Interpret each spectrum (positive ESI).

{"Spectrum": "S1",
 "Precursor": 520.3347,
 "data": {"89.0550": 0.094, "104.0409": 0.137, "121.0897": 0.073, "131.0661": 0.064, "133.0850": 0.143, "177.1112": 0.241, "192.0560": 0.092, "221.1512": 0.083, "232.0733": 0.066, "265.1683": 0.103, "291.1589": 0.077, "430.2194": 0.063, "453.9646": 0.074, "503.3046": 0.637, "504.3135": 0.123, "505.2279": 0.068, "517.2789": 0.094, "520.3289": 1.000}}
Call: [M+NH4]+ of C22H46O12, probably undecaethylene glycol, OCCOCCOCCOCCOCCOCCOCCOCCOCCOCCOCCO. A better scan would help confirm this. (p = 0.78). It comes off at 141 s.
Possible structures for C22H46O12 [M+NH4]+ (probability): 78% undecaethylene glycol, OCCOCCOCCOCCOCCOCCOCCOCCOCCOCCOCCO; 22% not listed
Fragment ions: 133.0850: C6H13O3+ from *CCOCCOCCO; 177.1112: C8H17O4+ from *CCOCCOCCOCCO; 503.3046: C22H47O12+ loss of NH3; 520.3289: precursor

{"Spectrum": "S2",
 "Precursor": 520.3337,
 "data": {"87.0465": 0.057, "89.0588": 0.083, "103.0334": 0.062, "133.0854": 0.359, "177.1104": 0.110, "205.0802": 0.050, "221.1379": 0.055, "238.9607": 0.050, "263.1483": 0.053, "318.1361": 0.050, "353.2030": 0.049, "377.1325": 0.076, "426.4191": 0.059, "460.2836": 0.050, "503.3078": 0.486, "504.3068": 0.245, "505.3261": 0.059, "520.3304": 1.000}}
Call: Likely undecaethylene glycol, OCCOCCOCCOCCOCCOCCOCCOCCOCCOCCOCCO or a close isomer (C22H46O12, [M+NH4]+). A better scan would help confirm this. (p = 0.70). It comes off at 142 s.
Possible structures for C22H46O12 [M+NH4]+ (probability): 33% undecaethylene glycol, OCCOCCOCCOCCOCCOCCOCCOCCOCCOCCOCCO; 67% not listed
Fragment ions: 89.0588: C4H9O2+; 133.0854: C6H13O3+; 221.1379: C10H21O5+; 263.1483: C12H23O6+; 503.3078: C22H47O12+ loss of NH3; 520.3304: precursor

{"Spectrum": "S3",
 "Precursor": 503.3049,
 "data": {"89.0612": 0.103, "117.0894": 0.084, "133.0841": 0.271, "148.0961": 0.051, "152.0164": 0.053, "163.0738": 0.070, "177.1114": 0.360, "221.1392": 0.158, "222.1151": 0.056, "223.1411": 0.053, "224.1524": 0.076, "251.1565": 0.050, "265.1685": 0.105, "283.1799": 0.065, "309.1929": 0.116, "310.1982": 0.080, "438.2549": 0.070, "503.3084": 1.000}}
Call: [M+H]+ of C22H46O12, probably undecaethylene glycol, OCCOCCOCCOCCOCCOCCOCCOCCOCCOCCOCCO. It comes off at 143 s.

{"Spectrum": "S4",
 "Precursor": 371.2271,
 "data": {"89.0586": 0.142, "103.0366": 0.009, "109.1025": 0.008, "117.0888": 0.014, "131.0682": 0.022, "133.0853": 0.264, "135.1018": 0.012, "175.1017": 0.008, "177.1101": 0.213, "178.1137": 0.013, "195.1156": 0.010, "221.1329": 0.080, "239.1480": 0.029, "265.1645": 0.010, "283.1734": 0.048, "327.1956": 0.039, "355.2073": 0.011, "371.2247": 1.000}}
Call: Composition C16H35O9+; not identified further. A better scan would help confirm this. (p = 0.95). It comes off at 145 s.
Fragment ions: 89.0586: C4H9O2+; 133.0853: C6H13O3+; 135.1018: C6H15O3+; 239.1480: C10H23O6+; 283.1734: C12H27O7+ loss of C4H8O2; 371.2247: precursor

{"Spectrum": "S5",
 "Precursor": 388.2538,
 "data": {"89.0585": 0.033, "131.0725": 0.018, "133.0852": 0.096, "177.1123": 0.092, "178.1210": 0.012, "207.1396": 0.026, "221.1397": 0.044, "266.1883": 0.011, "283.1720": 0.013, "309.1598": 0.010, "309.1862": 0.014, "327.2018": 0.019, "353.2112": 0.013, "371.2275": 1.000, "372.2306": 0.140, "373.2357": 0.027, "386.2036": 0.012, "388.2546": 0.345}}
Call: [M+NH4]+ of C16H34O9, probably Octaethylene glycol, OCCOCCOCCOCCOCCOCCOCCOCCO. Class: Organooxygen compounds. (p = 0.89). It comes off at 145 s.
Possible structures for C16H34O9 [M+NH4]+ (probability): 89% Octaethylene glycol, OCCOCCOCCOCCOCCOCCOCCOCCO; 11% not listed
Fragment ions: 133.0852: C6H13O3+ from *CCOCCOCCO; 177.1123: C8H17O4+ from *CCOCCOCCOCCO; 371.2275: C16H35O9+ loss of NH3; 388.2546: precursor

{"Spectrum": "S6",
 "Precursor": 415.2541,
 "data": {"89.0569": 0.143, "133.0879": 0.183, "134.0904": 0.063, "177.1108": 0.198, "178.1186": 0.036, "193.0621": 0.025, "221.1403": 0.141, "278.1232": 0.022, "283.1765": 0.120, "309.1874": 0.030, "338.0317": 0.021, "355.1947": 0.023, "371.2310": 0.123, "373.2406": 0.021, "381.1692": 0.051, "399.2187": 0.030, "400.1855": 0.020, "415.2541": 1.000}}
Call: [M+H]+ of C18H38O10, probably Nonaethylene glycol, OCCOCCOCCOCCOCCOCCOCCOCCOCCO. It comes off at 147 s.

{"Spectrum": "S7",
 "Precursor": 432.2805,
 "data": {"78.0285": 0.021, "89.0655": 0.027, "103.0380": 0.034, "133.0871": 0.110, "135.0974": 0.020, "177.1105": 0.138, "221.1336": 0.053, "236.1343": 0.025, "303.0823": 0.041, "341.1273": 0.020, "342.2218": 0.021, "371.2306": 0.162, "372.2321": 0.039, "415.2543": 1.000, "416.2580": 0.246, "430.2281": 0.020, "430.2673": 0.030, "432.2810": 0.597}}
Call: Tentative composition C18H42NO10+. Another ion of the same compound would help confirm this. (p = 0.85). It comes off at 147 s.
Fragment ions: 133.0871: C6H13O3+; 221.1336: C17H17+; 371.2306: C16H35O9+ loss of C2H7NO; 415.2543: C18H39O10+ loss of NH3; 432.2810: precursor

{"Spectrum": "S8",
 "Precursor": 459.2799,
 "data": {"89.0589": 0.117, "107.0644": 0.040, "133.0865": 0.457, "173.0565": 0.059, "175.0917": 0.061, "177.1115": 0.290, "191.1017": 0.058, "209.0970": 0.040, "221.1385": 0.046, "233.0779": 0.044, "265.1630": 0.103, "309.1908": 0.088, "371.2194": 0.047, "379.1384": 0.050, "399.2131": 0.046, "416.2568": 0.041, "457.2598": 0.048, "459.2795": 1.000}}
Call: [M+H]+ of C20H42O11, probably decaethylene glycol, OCCOCCOCCOCCOCCOCCOCCOCCOCCOCCO. Class: Organooxygen compounds. (p = 0.83). It comes off at 147 s.
Possible structures for C20H42O11 [M+H]+ (probability): 83% decaethylene glycol, OCCOCCOCCOCCOCCOCCOCCOCCOCCOCCO; 3% COC(COCCOCCOCCOCCOCCOCCOCCOCCO)OC; 14% not listed
Fragment ions: 89.0589: C4H9O2+ from *CCOCCO; 133.0865: C6H13O3+ from *CCOCCOCCO; 177.1115: C8H17O4+ from *CCOCCOCCOCCO; 209.0970: C15H13O+; 221.1385: C10H21O5+ from *CCOCCOCCOCCOCCO; 265.1630: C12H25O6+ from *CCOCCOCCOCCOCCOCCO; 309.1908: C14H29O7+ from *CCOCCOCCOCCOCCOCCOCCO; 459.2795: precursor

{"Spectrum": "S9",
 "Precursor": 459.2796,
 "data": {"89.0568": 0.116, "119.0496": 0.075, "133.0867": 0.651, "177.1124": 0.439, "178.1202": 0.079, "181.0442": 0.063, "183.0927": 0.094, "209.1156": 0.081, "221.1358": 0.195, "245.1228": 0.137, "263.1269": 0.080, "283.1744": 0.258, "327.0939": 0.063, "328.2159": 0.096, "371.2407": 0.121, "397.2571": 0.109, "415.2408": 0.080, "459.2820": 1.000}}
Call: [M+H]+ of C20H42O11, probably decaethylene glycol, OCCOCCOCCOCCOCCOCCOCCOCCOCCOCCO. Class: Organooxygen compounds. (p = 0.83). It comes off at 149 s.
Possible structures for C20H42O11 [M+H]+ (probability): 83% decaethylene glycol, OCCOCCOCCOCCOCCOCCOCCOCCOCCOCCO; 3% CCOC(O)COCCOCCOCCOCCOCCOCCOCCOCCO; 14% not listed
Fragment ions: 119.0496: C8H7O+; 133.0867: C6H13O3+ from *CCOCCOCCO; 177.1124: C8H17O4+ from *CCOCCOCCOCCO; 283.1744: C12H27O7+ from *OCCOCCOCCOCCOCCOCCO; 459.2820: precursor

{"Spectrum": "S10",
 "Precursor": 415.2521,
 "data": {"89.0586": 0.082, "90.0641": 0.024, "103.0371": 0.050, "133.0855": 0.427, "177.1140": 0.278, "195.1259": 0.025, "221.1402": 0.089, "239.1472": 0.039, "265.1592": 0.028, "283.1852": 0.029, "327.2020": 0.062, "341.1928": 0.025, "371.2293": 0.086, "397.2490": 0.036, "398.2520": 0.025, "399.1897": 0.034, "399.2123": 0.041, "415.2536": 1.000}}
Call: Tentatively Nonaethylene glycol, OCCOCCOCCOCCOCCOCCOCCOCCOCCO (C18H38O10, [M+H]+). A better scan would help confirm this. (p = 0.63). It comes off at 150 s.
Possible structures for C18H38O10 [M+H]+ (probability): 63% Nonaethylene glycol, OCCOCCOCCOCCOCCOCCOCCOCCOCCO; 7% OCCOCCOCCOCC(COCCO)COCCOCCOCCO; 4% OCCOCCOCCOCCOCCOCC(O)CCC(CO)(CO)CO; 26% not listed
Fragment ions: 89.0586: C4H9O2+; 133.0855: C6H13O3+; 221.1402: C10H21O5+; 327.2020: C14H31O8+ loss of C4H8O2; 371.2293: C16H35O9+ loss of C2H4O; 415.2536: precursor

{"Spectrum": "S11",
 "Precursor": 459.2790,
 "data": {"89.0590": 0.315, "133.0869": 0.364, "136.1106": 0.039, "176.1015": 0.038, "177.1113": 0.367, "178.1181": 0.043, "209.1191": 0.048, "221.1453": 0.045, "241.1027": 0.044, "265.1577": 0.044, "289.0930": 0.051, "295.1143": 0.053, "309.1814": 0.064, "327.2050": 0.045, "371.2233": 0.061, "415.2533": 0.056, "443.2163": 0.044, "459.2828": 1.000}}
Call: [M+H]+ of C20H42O11, probably decaethylene glycol, OCCOCCOCCOCCOCCOCCOCCOCCOCCOCCO. Class: Organooxygen compounds. (p = 0.83). It comes off at 150 s.
Possible structures for C20H42O11 [M+H]+ (probability): 83% decaethylene glycol, OCCOCCOCCOCCOCCOCCOCCOCCOCCOCCO; 17% not listed
Fragment ions: 89.0590: C4H9O2+ from *CCOCCO; 133.0869: C6H13O3+ from *CCOCCOCCO; 177.1113: C8H17O4+ from *CCOCCOCCOCCO; 209.1191: C12H17O3+; 415.2533: C18H39O10+ loss of C2H4O; 459.2828: precursor

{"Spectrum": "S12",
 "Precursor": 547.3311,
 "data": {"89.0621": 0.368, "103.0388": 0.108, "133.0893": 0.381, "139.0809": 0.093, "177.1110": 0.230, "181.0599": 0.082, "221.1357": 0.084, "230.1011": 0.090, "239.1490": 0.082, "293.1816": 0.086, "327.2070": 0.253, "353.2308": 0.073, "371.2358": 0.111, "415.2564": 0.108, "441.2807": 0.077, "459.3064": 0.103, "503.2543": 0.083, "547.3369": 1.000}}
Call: Composition C24H51O13+; not identified further. A better scan would help confirm this. It comes off at 150 s.

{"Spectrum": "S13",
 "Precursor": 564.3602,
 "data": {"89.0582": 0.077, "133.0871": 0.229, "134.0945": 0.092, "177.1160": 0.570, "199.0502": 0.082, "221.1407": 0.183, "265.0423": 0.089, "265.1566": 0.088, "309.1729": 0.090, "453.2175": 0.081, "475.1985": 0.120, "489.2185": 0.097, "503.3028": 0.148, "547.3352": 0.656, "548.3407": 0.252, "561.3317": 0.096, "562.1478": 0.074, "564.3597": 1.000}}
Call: Tentative composition C24H54NO13+. (p = 0.75). It comes off at 153 s.
Fragment ions: 133.0871: C6H13O3+; 265.0423: C5H13O12+; 503.3028: C22H47O12+ loss of C2H7NO; 547.3352: C24H51O13+ loss of NH3; 564.3597: precursor

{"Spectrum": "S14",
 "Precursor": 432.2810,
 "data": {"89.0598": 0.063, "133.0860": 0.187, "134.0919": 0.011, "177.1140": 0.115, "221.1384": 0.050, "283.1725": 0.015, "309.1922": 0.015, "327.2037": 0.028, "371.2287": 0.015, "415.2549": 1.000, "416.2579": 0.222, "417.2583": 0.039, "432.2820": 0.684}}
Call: [M+NH4]+ of C18H38O10, probably Nonaethylene glycol, OCCOCCOCCOCCOCCOCCOCCOCCOCCO. Class: Organooxygen compounds. (p = 0.87). It comes off at 154 s.
Possible structures for C18H38O10 [M+NH4]+ (probability): 87% Nonaethylene glycol, OCCOCCOCCOCCOCCOCCOCCOCCOCCO; 13% not listed
Fragment ions: 89.0598: C4H9O2+ from *CCOCCO; 133.0860: C6H13O3+ from *CCOCCOCCO; 221.1384: C10H21O5+ from *CCOCCOCCOCCOCCO; 415.2549: C18H39O10+ loss of NH3; 432.2820: precursor

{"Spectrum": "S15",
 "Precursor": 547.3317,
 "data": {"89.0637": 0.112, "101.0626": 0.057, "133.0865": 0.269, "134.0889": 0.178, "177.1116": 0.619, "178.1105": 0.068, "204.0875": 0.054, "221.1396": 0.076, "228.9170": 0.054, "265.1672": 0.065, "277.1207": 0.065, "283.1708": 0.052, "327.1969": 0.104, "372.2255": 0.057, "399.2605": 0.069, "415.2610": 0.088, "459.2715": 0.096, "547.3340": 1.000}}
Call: Tentatively dodecaethylene glycol, OCCOCCOCCOCCOCCOCCOCCOCCOCCOCCOCCOCCO (C24H50O13, [M+H]+). A better scan would help confirm this. (p = 0.70). It comes off at 154 s.
Possible structures for C24H50O13 [M+H]+ (probability): 70% dodecaethylene glycol, OCCOCCOCCOCCOCCOCCOCCOCCOCCOCCOCCOCCO; 30% not listed
Fragment ions: 133.0865: C6H13O3+; 177.1116: C8H17O4+; 221.1396: C10H21O5+; 265.1672: C12H25O6+; 277.1207: C19H17O2+; 283.1708: C19H23O2+; 399.2605: C18H39O9+; 547.3340: precursor

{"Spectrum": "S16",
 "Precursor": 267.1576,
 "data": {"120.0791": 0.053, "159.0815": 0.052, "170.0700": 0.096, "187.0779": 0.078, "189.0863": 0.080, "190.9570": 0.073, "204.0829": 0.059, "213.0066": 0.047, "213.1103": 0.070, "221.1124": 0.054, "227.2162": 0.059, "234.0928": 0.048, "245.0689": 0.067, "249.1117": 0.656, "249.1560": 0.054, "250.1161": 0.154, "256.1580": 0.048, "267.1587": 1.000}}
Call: Tentative composition C15H23O4+. A better scan would help confirm this. It comes off at 157 s.

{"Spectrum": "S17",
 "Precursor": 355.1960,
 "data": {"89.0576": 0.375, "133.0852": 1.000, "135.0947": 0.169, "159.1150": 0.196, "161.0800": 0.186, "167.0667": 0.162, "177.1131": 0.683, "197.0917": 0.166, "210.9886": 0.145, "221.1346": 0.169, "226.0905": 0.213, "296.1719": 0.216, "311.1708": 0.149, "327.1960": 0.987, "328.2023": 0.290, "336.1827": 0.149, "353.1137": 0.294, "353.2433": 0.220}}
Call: Tentative composition C15H31O9+. A better scan would help confirm this. It comes off at 158 s.

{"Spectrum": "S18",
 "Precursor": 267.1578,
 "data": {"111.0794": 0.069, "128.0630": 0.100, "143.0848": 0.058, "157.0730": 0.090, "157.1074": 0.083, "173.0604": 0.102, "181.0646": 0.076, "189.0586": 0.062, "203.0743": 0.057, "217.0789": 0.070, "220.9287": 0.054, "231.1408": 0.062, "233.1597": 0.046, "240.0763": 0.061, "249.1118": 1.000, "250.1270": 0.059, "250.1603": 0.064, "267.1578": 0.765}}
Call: Tentative composition C15H23O4+. A better scan would help confirm this. Some main peaks are unassigned, so the spectrum may be mixed. It comes off at 159 s.

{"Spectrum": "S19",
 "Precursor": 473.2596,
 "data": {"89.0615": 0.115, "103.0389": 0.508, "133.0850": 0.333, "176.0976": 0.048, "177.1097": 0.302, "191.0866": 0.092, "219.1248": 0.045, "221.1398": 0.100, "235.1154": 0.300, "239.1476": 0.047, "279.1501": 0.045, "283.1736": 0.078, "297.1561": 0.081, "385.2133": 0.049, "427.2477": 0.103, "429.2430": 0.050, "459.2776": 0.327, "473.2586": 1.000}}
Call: Tentative composition C20H41O12+. (p = 0.87). It comes off at 163 s.
Fragment ions: 103.0389: C4H7O3+; 133.0850: C6H13O3+; 191.0866: C15H11+; 219.1248: C10H19O5+; 221.1398: C10H21O5+; 239.1476: C10H23O6+; 283.1736: C12H27O7+; 297.1561: C12H25O8+; 473.2586: precursor

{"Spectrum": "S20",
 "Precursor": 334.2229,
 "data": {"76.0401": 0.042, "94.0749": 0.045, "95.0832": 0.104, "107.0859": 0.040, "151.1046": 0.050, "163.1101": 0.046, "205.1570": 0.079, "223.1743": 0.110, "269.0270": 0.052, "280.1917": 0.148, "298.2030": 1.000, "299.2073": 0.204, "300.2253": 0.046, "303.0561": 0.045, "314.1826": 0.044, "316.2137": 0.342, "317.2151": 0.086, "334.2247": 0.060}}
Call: Tentative composition C16H32NO6+. (p = 0.58). It comes off at 165 s.
Fragment ions: 76.0401: C2H6NO2+; 107.0859: C8H11+; 280.1917: C16H26NO3+ loss of 3 H2O; 298.2030: C16H28NO4+ loss of 2 H2O; 316.2137: C16H30NO5+ loss of H2O; 334.2247: precursor

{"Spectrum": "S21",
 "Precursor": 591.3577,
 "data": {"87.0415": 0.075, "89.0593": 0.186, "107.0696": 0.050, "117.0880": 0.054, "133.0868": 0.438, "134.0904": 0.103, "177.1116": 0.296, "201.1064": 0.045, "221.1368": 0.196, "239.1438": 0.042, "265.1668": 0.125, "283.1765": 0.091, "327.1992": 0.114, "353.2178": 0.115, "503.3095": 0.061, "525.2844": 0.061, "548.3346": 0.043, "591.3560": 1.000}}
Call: [M+H]+ of C26H54O14, probably HO-PEG13-OH, OCCOCCOCCOCCOCCOCCOCCOCCOCCOCCOCCOCCOCCO. Class: Organooxygen compounds. (p = 0.86). It comes off at 169 s.
Possible structures for C26H54O14 [M+H]+ (probability): 86% HO-PEG13-OH, OCCOCCOCCOCCOCCOCCOCCOCCOCCOCCOCCOCCOCCO; 14% not listed
Fragment ions: 89.0593: C4H9O2+ from *CCOCCO; 107.0696: C4H11O3+ from *OCCOCCO; 133.0868: C6H13O3+ from *CCOCCOCCO; 177.1116: C8H17O4+ from *CCOCCOCCOCCO; 239.1438: C17H19O+; 265.1668: C12H25O6+ from *CCOCCOCCOCCOCCOCCO; 283.1765: C12H27O7+ from *OCCOCCOCCOCCOCCOCCO; 327.1992: C14H31O8+ from *OCCOCCOCCOCCOCCOCCOCCO; 353.2178: C16H33O8+ from *CCOCCOCCOCCOCCOCCOCCOCCO; 503.3095: C22H47O12+ from *OCCOCCOCCOCCOCCOCCOCCOCCOCCOCCOCCO; 591.3560: precursor

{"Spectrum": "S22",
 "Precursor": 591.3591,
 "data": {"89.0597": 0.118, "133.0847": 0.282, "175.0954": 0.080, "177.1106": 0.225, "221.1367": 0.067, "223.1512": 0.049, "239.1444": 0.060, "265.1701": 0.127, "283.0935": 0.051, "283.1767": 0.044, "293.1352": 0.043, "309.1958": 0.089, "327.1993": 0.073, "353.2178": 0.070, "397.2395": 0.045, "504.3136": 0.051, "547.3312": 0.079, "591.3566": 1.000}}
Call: Tentative composition C26H55O14+. A better scan would help confirm this. It comes off at 170 s.

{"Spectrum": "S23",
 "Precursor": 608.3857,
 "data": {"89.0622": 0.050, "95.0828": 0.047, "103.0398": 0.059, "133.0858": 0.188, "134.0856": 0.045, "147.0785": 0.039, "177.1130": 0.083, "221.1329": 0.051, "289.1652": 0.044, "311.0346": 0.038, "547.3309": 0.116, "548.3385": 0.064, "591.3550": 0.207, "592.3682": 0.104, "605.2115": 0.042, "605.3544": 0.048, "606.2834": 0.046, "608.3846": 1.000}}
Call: Tentative composition C26H58NO14+. A better scan would help confirm this. It comes off at 171 s.

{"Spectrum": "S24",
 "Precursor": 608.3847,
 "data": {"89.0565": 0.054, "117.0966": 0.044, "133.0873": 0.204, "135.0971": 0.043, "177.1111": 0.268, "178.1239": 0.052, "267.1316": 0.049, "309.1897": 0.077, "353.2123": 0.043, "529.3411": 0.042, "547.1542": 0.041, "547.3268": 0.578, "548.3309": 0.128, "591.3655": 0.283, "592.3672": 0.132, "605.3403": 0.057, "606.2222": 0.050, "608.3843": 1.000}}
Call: Tentative composition C26H58NO14+. It comes off at 172 s.

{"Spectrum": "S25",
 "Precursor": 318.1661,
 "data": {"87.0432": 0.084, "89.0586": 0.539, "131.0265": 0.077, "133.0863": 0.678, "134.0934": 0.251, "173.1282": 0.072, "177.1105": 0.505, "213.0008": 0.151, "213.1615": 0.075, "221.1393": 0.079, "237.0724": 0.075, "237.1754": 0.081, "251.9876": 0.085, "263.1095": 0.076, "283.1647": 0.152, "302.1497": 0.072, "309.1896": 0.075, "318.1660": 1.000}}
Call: Tentative composition C16H25NNaO4+. Another ion of the same compound would help confirm this. (p = 0.73). It comes off at 176 s.
Fragment ions: 87.0432: C4H7O2+; 134.0934: C7H13NNa+; 318.1660: precursor

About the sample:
Sample origin: Homo sapiens
MS platform: maXis
Preparation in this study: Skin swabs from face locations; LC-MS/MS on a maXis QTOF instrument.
Treatment: Colgate facial cleanser
Material: facial skin swab
Time: day 14, 24 hours after use
Project: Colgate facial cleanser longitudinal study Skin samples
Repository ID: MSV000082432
